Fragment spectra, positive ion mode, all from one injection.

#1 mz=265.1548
166.086[100](C9H12NO2+ (C5H9NO lost)) 120.081[95](C8H10N+) 265.154[56](C14H21N2O3+ precursor) 121.084[16] 84.084[10] 157.135[10](C8H17N2O+) 167.088[9] 219.152[8] 244.163[7] 86.095[7](C5H12N+) 242.088[6] 223.003[6] 120.041[5] 146.046[4] 116.072[4](C5H10NO2+) 167.049[4] 158.012[4] 215.147[4] 231.088[4] 87.096[4] 231.133[3] 256.086[3] 111.968[3] 246.897[3] 79.055[3] 103.055[3] 251.133[3] 149.057[3]
-> Ion C14H21N2O3+, likely [M+H]+ of C14H20N2O3; structure open. A better scan would help confirm this. Estimated probability 0.79. Elutes at 2.0 min.

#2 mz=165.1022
165.103[100](C9H13N2O+ precursor) 122.085[23] 123.092[23](C7H11N2+ (C2H2O lost)) 147.087[4] 84.956[4] 124.086[4] 121.068[3] 125.990[3] 139.119[3] 162.077[3] 143.999[2] 162.006[2] 149.105[2] 137.088[2] 163.062[2] 105.070[2](C8H9+ (CH4N2O lost)) 102.971[2] 120.076[1] 137.112[1] 84.082[1](C5H10N+ (C4H3NO lost))
-> Ion C9H13N2O+, likely [M+H]+ of C9H12N2O; structure open. Likely class: Diazines. A better scan would help confirm this. Estimated probability 0.88. Elutes at 2.1 min.

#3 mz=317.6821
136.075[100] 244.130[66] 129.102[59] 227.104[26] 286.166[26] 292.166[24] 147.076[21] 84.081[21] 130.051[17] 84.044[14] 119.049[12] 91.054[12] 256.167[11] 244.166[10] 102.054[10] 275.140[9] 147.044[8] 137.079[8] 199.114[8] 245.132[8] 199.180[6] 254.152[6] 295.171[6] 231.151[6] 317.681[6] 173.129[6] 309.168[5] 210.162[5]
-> Low-mass fragments fit 102.054 C4H8NO2+, 91.054 C7H7+, 84.081 C5H10N+. Commonly read as 84.081 (lysine or pipecolate immonium), though other structures fit. Elutes at 2.0 min.

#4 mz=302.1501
302.149[100](C16H20N3O3+ precursor) 130.066[79](C9H8N+) 188.071[35](C11H10NO2+) 205.093[20] 86.096[20](C5H12N+) 110.070[19](C5H8N3+) 116.069[19](C5H10NO2+) 185.127[16] 129.101[12](C6H13N2O+) 146.062[10] 157.130[8] 134.094[8] 84.081[7](C5H10N+) 158.138[7] 156.081[7](C11H10N+) 256.138[7] 115.086[7](C5H11N2O+) 161.871[7] 284.101[7] 229.162[6] 144.077[6](C5H10N3O2+) 125.062[6] 159.091[6](C10H11N2+) 97.075[6](C5H9N2+) 235.079[6] 235.110[5] 251.155[5] 175.022[5]
-> Ion C16H20N3O3+, likely [M+H]+ of C16H19N3O3; structure open. A better scan would help confirm this. Estimated probability 0.74. Elutes at 2.1 min.
Possible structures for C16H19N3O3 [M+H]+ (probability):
  17% prolyltryptophan, O=C(O)C(Cc1c[nH]c2ccccc12)NC(=O)C1CCCN1
  83% none of these

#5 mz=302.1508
130.064[100](C9H8N+) 157.133[92] 86.096[54](C5H12N+) 185.129[41] 116.072[16](C5H10NO2+) 284.101[15] 302.149[12](C16H20N3O3+ precursor) 131.070[11] 158.134[9] 118.086[6](C5H12NO2+) 237.076[5] 129.104[5](C6H13N2O+) 159.105[4] 205.099[4](C11H13N2O2+ (C5H7NO lost)) 244.127[4] 275.815[4] 187.110[4] 86.073[3] 120.082[3] 193.132[3] 155.014[3] 293.116[3] 110.071[3] 296.145[3] 145.085[3] 87.054[3] 88.048[3] 95.047[3]
-> Tentative composition C16H20N3O3+. A better scan would help confirm this. Estimated probability 0.74. Elutes at 2.1 min.
Possible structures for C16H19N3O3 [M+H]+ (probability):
  15% prolyltryptophan, O=C(O)C(Cc1c[nH]c2ccccc12)NC(=O)C1CCCN1
  85% none of these

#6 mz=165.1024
165.102[100](C9H13N2O+ precursor) 123.092[23](C7H11N2+ (C2H2O lost)) 122.084[23] 121.075[4](C7H9N2+ (C2H4O lost)) 105.067[4] 120.078[3] 147.093[3] 108.068[3] 84.958[3] 109.041[2](C5H5N2O+ (C4H8 lost)) 146.065[2] 135.047[2] 90.948[2] 110.976[2] 136.096[2] 141.951[2] 109.030[2] 137.063[2] 98.973[2] 124.092[2] 139.125[2] 144.078[2] 148.080[2] 121.057[1] 122.883[1] 112.839[1]
-> Ion C9H13N2O+, likely [M+H]+ of C9H12N2O; structure open. Likely class: Diazines. A better scan would help confirm this. Estimated probability 0.91. Elutes at 2.1 min.

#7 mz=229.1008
181.097[100](C9H13N2O2+ (CH4S lost)) 125.071[47](C6H9N2O+) 229.102[35](C10H17N2O2S+ precursor) 182.101[10] 153.102[10](C8H13N2O+ (C2H4OS lost)) 84.044[3] 84.079[3] 116.072[3] 153.066[2] 86.097[1] 104.052[1] 126.076[1] 129.103[1]
-> [M+H]+ of C10H16N2O2S; a weak lead is cyclo(methionylpropyl), CSCCC1NC(=O)C2CCCN2C1=O or something close to it. Estimated probability 0.60. Elutes at 2.0 min.
Possible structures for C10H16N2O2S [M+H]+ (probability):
  60% cyclo(methionylpropyl), CSCCC1NC(=O)C2CCCN2C1=O
  40% none of these

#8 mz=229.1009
181.097[100](C9H13N2O2+ (CH4S lost)) 125.071[40](C6H9N2O+) 229.100[39](C10H17N2O2S+ precursor) 153.102[16](C8H13N2O+ (C2H4OS lost)) 182.099[10] 116.071[5](C5H10NO2+) 84.080[4](C5H10N+) 84.046[4] 153.066[4] 129.103[3] 126.072[3] 86.095[2] 201.102[1] 98.058[1] 104.052[1]
-> [M+H]+ of C10H16N2O2S; a weak lead is cyclo(methionylpropyl), CSCCC1NC(=O)C2CCCN2C1=O or something close to it. Estimated probability 0.59. Elutes at 2.0 min.
Possible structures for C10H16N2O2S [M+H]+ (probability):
  59% cyclo(methionylpropyl), CSCCC1NC(=O)C2CCCN2C1=O
  41% none of these

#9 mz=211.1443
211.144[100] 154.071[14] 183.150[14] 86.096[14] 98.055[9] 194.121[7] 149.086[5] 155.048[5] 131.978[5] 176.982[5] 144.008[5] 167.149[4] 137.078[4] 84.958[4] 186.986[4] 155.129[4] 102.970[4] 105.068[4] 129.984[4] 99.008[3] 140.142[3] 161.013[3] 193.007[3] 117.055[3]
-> Ion formula C11H19N2O2+; adduct and structure open. Elutes at 2.1 min.

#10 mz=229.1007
181.097[100](C9H13N2O2+ (CH4S lost)) 229.100[50](C10H17N2O2S+ precursor) 125.071[19](C6H9N2O+) 153.102[8](C8H13N2O+ (C2H4OS lost)) 182.100[6] 84.046[3] 153.065[2] 104.052[1] 126.072[1]
-> [M+H]+ of C10H16N2O2S; a weak lead is cyclo(methionylpropyl), CSCCC1NC(=O)C2CCCN2C1=O or something close to it. Estimated probability 0.60. Elutes at 2.0 min.
Possible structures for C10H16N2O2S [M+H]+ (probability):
  60% cyclo(methionylpropyl), CSCCC1NC(=O)C2CCCN2C1=O
  40% none of these

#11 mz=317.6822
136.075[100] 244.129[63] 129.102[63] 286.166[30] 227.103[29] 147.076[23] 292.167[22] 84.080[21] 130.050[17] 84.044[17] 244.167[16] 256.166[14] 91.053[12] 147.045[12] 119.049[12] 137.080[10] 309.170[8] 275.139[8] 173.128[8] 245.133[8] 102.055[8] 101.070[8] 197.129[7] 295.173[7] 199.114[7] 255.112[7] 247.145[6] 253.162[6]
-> Low-mass fragments fit 102.055 C4H8NO2+, 101.070 C4H9N2O+, 84.080 C5H10N+. Commonly read as 84.080 (lysine or pipecolate immonium), though other structures fit. Elutes at 2.0 min.

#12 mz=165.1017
165.102[100](C9H13N2O+ precursor) 122.083[34] 123.089[10] 148.055[4] 121.076[4](C7H9N2+ (C2H4O lost)) 162.000[3] 102.961[2] 138.083[2] 147.093[2](C9H11N2+ (H2O lost)) 149.059[2] 83.968[2] 106.023[2] 107.933[2] 139.115[2] 110.053[2] 125.981[1] 135.071[1] 125.126[1]
-> Ion C9H13N2O+, likely [M+H]+ of C9H12N2O; structure open. Likely class: Diazines. A better scan would help confirm this. Estimated probability 0.88. Elutes at 2.1 min.

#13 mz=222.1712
163.123[100](C10H15N2+ (CH5N3 lost)) 222.172[60](C11H20N5+ precursor) 122.085[22] 163.098[10](C8H11N4+ (C3H9N lost)) 84.078[7] 164.130[7] 187.098[6] 146.095[5] 205.143[5](C11H17N4+ (NH3 lost)) 84.958[5] 159.978[5] 139.086[4] 107.049[4] 147.120[4] 82.064[4](C5H8N+) 129.098[4] 206.147[4] 216.974[4] 147.088[4] 121.079[4] 120.079[3] 180.138[3] 159.960[3]
-> Ion C11H20N5+, likely [M+H]+ of C11H19N5; structure open. A better scan would help confirm this. Estimated probability 0.89. Elutes at 2.0 min.

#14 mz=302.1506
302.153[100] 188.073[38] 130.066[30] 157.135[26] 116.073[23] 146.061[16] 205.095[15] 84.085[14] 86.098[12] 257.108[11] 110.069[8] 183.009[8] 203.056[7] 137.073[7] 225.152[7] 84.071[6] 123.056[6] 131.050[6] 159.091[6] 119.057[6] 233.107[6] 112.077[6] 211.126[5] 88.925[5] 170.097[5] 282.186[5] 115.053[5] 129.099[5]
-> Low-mass fragments fit 86.098 C5H12N+. Commonly read as 86.098 (leucine or isoleucine immonium), though other structures fit. Elutes at 2.1 min.

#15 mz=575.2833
575.279[100](C27H39N6O8+ precursor) 331.161[58] 245.127[47](C14H17N2O2+) 428.213[33] 217.132[32](C13H17N2O+) 120.078[30] 226.116[21] 216.099[16] 429.217[15] 217.084[15] 198.117[14] 332.162[12] 213.122[12](C10H17N2O3+) 302.152[10] 129.104[9] 246.128[8] 115.084[8] 279.146[7] 84.081[6](C5H10N+) 234.105[6] 342.178[6] 101.073[6] 86.091[5] 227.126[5] 372.191[5] 363.141[5] 193.094[5](C5H13N4O4+) 470.225[5]
-> Likely NC(=O)CCC(NC(=O)C1CCCN1C(=O)C1CCCN1C(=O)C(N)Cc1ccccc1)C(=O)NC(CO)C(=O)O or a close isomer (C27H38N6O8, [M+H]+). Likely class: Polypeptides. Estimated probability 0.72. Elutes at 2.1 min.
Possible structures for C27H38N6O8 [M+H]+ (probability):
  72% NC(=O)CCC(NC(=O)C1CCCN1C(=O)C1CCCN1C(=O)C(N)Cc1ccccc1)C(=O)NC(CO)C(=O)O
  28% none of these

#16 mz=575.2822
575.281[100](C27H39N6O8+ precursor) 331.162[50] 245.128[48](C14H17N2O2+) 428.216[45] 120.080[36](C8H10N+) 217.132[31](C13H17N2O+) 213.124[21](C10H17N2O3+) 226.122[19](C15H16NO+) 332.164[15] 216.100[14](C13H14NO2+) 217.083[12] 470.241[12](C24H32N5O5+) 246.129[9] 198.120[9] 302.153[9] 167.113[8](C4H15N4O3+) 314.127[7] 342.183[7] 323.179[7] 218.137[7] 276.138[7](C19H18NO+) 429.226[6] 573.272[6] 199.073[6] 244.130[5] 98.060[5](C5H8NO+) 183.150[5](C10H19N2O+) 234.110[5]
-> Likely NC(=O)CCC(NC(=O)C1CCCN1C(=O)C1CCCN1C(=O)C(N)Cc1ccccc1)C(=O)NC(CO)C(=O)O or a close isomer (C27H38N6O8, [M+H]+). Likely class: Polypeptides. Estimated probability 0.73. Elutes at 2.1 min.
Possible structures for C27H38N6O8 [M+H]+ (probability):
  73% NC(=O)CCC(NC(=O)C1CCCN1C(=O)C1CCCN1C(=O)C(N)Cc1ccccc1)C(=O)NC(CO)C(=O)O
  27% none of these

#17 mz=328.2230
185.166[100](C10H21N2O+) 116.070[92](C5H10NO2+) 86.096[72](C5H12N+) 213.161[53](C11H21N2O2+) 186.168[8] 211.108[5](C10H15N2O3+) 214.163[5] 84.080[4](C5H10N+) 116.047[4] 87.099[3] 117.072[3] 229.138[3] 151.085[2] 303.072[2] 110.071[2] 244.138[2] 318.155[2] 219.004[2] 84.043[2] 301.025[2] 129.103[2] 306.125[2] 227.108[2] 138.069[2] 230.119[2] 212.109[2] 328.228[2] 258.994[2]
-> [M+H]+ of C16H29N3O4; a weak lead is Ile-Val-Pro, CCC(C)C(N)C(=O)NC(C(=O)N1CCCC1C(=O)O)C(C)C or something close to it. Likely class: Carboxylic acids and derivatives. Estimated probability 0.52. Elutes at 2.1 min.
Possible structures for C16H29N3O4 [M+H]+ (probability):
  29% Val-Leu-Pro, CC(C)CC(NC(=O)C(N)C(C)C)C(=O)N1CCCC1C(=O)O
  14% Val-Ile-Pro, CCC(C)C(NC(=O)C(N)C(C)C)C(=O)N1CCCC1C(=O)O
  6% Ile-Val-Pro, CCC(C)C(N)C(=O)NC(C(=O)N1CCCC1C(=O)O)C(C)C
  5% Leu-Val-Pro, CC(C)CC(N)C(=O)NC(C(=O)N1CCCC1C(=O)O)C(C)C
  46% none of these

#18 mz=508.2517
508.252[100](C22H34N7O7+ precursor) 110.071[42](C5H8N3+) 227.114[17] 419.204[14](C19H27N6O5+ (C3H7NO2 lost)) 391.210[8](C18H27N6O4+) 86.097[7](C5H12N+) 111.074[3] 209.104[2] 420.205[2] 83.060[2](C4H7N2+) 93.045[2](C5H5N2+) 228.117[2] 490.248[2] 166.061[2] 437.213[2] 392.207[1] 138.065[1] 156.076[1] 84.044[1] 169.060[1] 314.170[1] 237.095[1] 181.107[1] 141.065[1] 136.075[1] 87.101[1] 462.247[1] 373.192[1]
-> Ion C22H34N7O7+, likely [M+H]+ of C22H33N7O7; structure open. Likely class: Polypeptides. Estimated probability 0.89. Elutes at 2.1 min.
Possible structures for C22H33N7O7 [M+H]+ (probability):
  12% CC(C)CC(NC(=O)CNC(=O)C1CCC(=O)N1)C(=O)NC(Cc1cnc[nH]1)C(=O)NC(C)C(=O)O (in silico)
  7% CCC(C)C(NC(=O)CNC(=O)C1CCC(=O)N1)C(=O)NC(Cc1cnc[nH]1)C(=O)NC(C)C(=O)O (in silico)
  81% none of these

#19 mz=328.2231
185.164[100](C10H21N2O+) 116.070[92](C5H10NO2+) 213.160[53](C11H21N2O2+) 86.096[43](C5H12N+) 186.167[8] 229.156[6](C11H21N2O3+ (C5H9NO lost)) 214.161[6] 117.074[5] 110.071[4](C5H8N3+) 211.108[2] 328.222[1](C16H30N3O4+ precursor) 84.080[1] 318.165[1] 129.105[1]
-> [M+H]+ of C16H29N3O4; a weak lead is Leu-Val-Pro, CC(C)CC(N)C(=O)NC(C(=O)N1CCCC1C(=O)O)C(C)C or something close to it. Likely class: Carboxylic acids and derivatives. Estimated probability 0.52. Elutes at 2.1 min.
Possible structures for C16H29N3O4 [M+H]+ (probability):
  10% Ile-Val-Pro, CCC(C)C(N)C(=O)NC(C(=O)N1CCCC1C(=O)O)C(C)C
  8% Val-Ile-Pro, CCC(C)C(NC(=O)C(N)C(C)C)C(=O)N1CCCC1C(=O)O
  6% Leu-Val-Pro, CC(C)CC(N)C(=O)NC(C(=O)N1CCCC1C(=O)O)C(C)C
  4% Val-Leu-Pro, CC(C)CC(NC(=O)C(N)C(C)C)C(=O)N1CCCC1C(=O)O
  72% none of these

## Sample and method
Study organism: Escherichia coli
MS platform: maXis 4G
Sample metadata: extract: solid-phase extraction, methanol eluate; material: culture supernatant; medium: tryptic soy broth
Title: AMG Bloom Attack
Repository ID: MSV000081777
